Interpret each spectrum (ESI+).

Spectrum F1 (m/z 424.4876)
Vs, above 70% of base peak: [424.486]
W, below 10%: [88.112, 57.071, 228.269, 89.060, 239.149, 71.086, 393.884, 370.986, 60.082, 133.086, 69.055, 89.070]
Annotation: Composition C29H62N+; not identified further. Class: Organonitrogen compounds. This scan alone may not settle the call. It comes off at 14.3 min. Collision energy 40.
Peaks: m/z 57.071 C4H9+; m/z 60.082 C3H10N+; m/z 71.086 C5H11+; m/z 88.112 C5H14N+; m/z 228.269 C15H34N+; m/z 424.486 C29H62N+ (precursor)
Candidates, with the chance of each: N-methyl-N-tetradecyltetradecan-1-amine, CCCCCCCCCCCCCCN(C)CCCCCCCCCCCCCC as [M+H]+ 9%; butyl-didodecyl-methylazanium, CCCCCCCCCCCC[N+](C)(CCCC)CCCCCCCCCCCC as [M]+ 6%; CCCCCCCCCCCCCC[N+](C)(CCCC)CCCCCCCCCC as [M]+ (in silico) 4%; dimethyl-tetradecyl-tridecylazanium, CCCCCCCCCCCCCC[N+](C)(C)CCCCCCCCCCCCC as [M]+ 4%; something else 77%

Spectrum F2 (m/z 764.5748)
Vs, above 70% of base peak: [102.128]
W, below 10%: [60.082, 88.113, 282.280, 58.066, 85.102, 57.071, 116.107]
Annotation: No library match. Formula: undetermined. Small ions: 102.128 C6H16N+, 88.113 C5H14N+, 60.082 C3H10N+. It comes off at 14.2 min. Collision energy 40.

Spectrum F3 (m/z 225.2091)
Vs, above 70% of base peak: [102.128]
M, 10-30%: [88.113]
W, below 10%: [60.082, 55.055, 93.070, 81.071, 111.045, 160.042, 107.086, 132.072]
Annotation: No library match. Formula: undetermined. Small ions: 102.128 C6H16N+, 88.113 C5H14N+, 60.082 C3H10N+. It comes off at 14.2 min. Collision energy 40.

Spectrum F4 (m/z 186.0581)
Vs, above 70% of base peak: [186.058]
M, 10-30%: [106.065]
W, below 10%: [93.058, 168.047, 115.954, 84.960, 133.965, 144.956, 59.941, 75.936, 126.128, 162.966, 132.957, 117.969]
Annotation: Ion formula probably C8H12NO2S+. This spectrum alone may not be enough to confirm it. It comes off at 14.3 min. Collision energy 40.
Peaks: m/z 93.058 C6H7N+•; m/z 106.065 C7H8N+; m/z 168.047 C8H10NOS+; m/z 186.058 C8H12NO2S+ (precursor)

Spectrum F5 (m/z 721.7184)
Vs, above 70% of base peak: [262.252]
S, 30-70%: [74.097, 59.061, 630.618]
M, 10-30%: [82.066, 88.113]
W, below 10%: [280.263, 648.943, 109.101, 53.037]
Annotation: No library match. Formula candidates: C46H93N2O3+, score 0.43. Small ions: 109.101 C8H13+, 88.113 C5H14N+, 82.066 C5H8N+, 74.097 C4H12N+, 59.061 C2H7N2+. It comes off at 14.3 min. Collision energy 40.

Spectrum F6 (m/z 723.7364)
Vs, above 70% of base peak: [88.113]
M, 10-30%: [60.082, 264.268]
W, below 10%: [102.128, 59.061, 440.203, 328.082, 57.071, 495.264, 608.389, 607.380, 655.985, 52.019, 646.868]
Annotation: A weak lead: Cer 46:1;O2, C46H91NO3, [M+NH4]+. It comes off at 14.4 min. Collision energy 40.
Peaks: m/z 57.071 C4H9+; m/z 59.061 C2H7N2+; m/z 60.082 C3H10N+; m/z 88.113 C5H14N+; m/z 102.128 C6H16N+; m/z 264.268 C18H34N+

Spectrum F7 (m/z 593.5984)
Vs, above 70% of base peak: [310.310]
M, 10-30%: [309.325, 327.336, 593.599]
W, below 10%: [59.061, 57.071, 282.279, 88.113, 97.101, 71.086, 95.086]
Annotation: [M+H]+ of C38H76N2O2; probably CCCCCCCCCCCCCCCCCC(=O)NCCNC(=O)CCCCCCCCCCCCCCCCC or a near isomer. Class: Fatty Acyls. It comes off at 14.3 min. Collision energy 40.
Peaks: m/z 59.061 C2H7N2+; m/z 310.310 C20H40NO+; m/z 327.336 C20H43N2O+; m/z 593.599 C38H77N2O2+ (precursor)
Candidates for C38H76N2O2 [M+H]+, with the chance of each: CCCCCCCCCCCCCCCCCC(=O)NCCNC(=O)CCCCCCCCCCCCCCCCC 74%; something else 26%

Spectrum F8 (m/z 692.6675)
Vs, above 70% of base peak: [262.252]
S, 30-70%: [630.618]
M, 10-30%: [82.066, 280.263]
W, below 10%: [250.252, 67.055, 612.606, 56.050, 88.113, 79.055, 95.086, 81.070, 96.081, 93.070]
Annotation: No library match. Formula: undetermined. Small ions: 88.113 C5H14N+, 82.066 C5H8N+, 79.055 C6H7+, 67.055 C5H7+, 56.050 C3H6N+. It comes off at 14.2 min. Collision energy 40.

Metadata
Source: Mus musculus
Instrument: Thermo Q Exactive Plus Orbitrap
Study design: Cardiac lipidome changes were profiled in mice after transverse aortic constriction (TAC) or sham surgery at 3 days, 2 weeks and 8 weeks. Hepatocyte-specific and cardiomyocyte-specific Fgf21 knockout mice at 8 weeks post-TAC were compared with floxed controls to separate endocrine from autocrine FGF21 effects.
Genotype: Fgf21 floxed control (wild type)
Time: 2 weeks post-surgery
Method: positive ion mode, reversed phase C18
Treatment: transverse aortic constriction
Material: heart
Data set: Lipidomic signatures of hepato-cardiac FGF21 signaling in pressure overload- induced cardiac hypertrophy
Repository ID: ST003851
